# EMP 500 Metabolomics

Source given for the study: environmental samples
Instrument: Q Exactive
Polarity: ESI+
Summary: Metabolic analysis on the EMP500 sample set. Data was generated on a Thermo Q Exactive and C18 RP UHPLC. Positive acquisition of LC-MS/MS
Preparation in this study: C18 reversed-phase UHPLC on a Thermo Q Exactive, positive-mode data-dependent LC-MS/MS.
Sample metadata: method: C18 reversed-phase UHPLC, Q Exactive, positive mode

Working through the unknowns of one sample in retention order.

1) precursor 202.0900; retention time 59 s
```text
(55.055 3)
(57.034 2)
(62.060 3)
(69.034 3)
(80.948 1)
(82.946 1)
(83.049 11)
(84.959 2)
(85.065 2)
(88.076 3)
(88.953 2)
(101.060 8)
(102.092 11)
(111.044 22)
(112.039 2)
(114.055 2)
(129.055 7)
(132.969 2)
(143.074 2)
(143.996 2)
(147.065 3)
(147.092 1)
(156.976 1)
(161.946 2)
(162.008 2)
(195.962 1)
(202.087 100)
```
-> By mass alone: 114.055 C5H8NO2+, 112.039 C5H6NO2+, 102.092 C5H12NO+, 88.076 C4H10NO+, 83.049 C5H7O+, 69.034 C4H5O+, 62.060 C2H8NO+, 57.034 C3H5O+, 55.055 C4H7+. Candidate ion formulas, none certain: C9H16NO2S+ (64% of fragment height). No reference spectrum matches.

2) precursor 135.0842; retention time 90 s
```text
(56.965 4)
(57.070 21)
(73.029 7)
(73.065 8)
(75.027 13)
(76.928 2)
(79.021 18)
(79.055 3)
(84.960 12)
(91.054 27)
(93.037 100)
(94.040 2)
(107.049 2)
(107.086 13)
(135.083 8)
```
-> Likely formula C6H14OS ([M+H]+, ion C6H15OS+). Estimated probability 0.88.
Peaks:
  57.070: C4H9+ (loss of C2H6OS)
  73.065: C4H9O+ (loss of C2H6S)
  75.027: C3H7S+ (loss of C3H8O)
  79.021: C2H7OS+ (loss of C4H8)
  93.037: C3H9OS+ (loss of C3H6)
  135.083: precursor

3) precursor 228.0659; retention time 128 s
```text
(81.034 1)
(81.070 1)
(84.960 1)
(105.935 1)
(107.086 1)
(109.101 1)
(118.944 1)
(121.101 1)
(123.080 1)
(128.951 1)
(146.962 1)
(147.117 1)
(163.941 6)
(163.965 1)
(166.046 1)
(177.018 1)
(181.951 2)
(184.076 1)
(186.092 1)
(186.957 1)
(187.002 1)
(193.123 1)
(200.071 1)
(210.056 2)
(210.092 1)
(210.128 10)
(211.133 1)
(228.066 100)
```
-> Neutral losses: H2O to 210.056. No confident formula. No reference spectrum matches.

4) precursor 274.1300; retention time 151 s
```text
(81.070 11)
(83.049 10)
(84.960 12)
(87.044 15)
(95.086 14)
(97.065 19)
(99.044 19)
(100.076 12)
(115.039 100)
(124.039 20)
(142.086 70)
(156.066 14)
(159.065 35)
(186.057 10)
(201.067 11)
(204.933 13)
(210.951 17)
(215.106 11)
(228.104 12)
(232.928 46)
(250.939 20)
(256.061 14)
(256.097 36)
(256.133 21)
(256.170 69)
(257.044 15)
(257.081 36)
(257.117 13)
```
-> By mass alone: 156.066 C7H10NO3+, 115.039 C5H7O3+, 100.076 C5H10NO+, 95.086 C7H11+, 87.044 C4H7O2+, 81.070 C6H9+. No confident formula. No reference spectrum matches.

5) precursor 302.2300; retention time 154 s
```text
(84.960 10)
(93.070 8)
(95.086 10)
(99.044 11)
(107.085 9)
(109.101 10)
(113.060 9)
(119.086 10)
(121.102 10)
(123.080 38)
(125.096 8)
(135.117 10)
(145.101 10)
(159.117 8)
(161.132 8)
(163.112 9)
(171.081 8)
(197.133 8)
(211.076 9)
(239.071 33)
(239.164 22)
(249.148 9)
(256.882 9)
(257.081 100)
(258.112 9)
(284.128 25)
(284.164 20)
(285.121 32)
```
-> By mass alone: 95.086 C7H11+, 93.070 C7H9+. No confident formula. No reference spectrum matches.

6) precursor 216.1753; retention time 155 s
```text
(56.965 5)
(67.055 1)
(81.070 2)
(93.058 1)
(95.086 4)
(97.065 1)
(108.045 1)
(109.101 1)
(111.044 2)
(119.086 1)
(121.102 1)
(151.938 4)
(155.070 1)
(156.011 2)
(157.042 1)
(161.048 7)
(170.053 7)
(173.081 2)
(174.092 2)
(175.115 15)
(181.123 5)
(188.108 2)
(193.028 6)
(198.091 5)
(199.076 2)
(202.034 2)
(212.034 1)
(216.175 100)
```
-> Tentative composition C15H22N+. This scan alone may not settle the call.

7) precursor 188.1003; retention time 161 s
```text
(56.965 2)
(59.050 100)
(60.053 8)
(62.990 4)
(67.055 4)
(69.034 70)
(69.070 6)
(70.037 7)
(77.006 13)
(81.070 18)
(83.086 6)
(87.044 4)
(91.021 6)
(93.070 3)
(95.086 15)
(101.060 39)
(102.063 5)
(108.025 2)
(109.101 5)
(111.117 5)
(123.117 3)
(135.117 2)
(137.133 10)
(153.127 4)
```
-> The ion is C9H15O4+. What was isolated is the M+1 isotope of that ion. Estimated probability 0.93.

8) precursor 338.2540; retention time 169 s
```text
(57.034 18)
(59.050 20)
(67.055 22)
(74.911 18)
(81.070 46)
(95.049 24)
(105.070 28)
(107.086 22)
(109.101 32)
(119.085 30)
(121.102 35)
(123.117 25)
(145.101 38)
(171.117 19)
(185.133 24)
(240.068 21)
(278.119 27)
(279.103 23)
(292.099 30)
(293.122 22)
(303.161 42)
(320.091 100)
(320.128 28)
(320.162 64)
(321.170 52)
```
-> By mass alone: 123.117 C9H15+, 121.102 C9H13+, 119.085 C9H11+, 109.101 C8H13+, 107.086 C8H11+, 105.070 C8H9+, 81.070 C6H9+, 67.055 C5H7+, 59.050 C3H7O+, 57.034 C3H5O+. No confident formula. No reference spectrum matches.
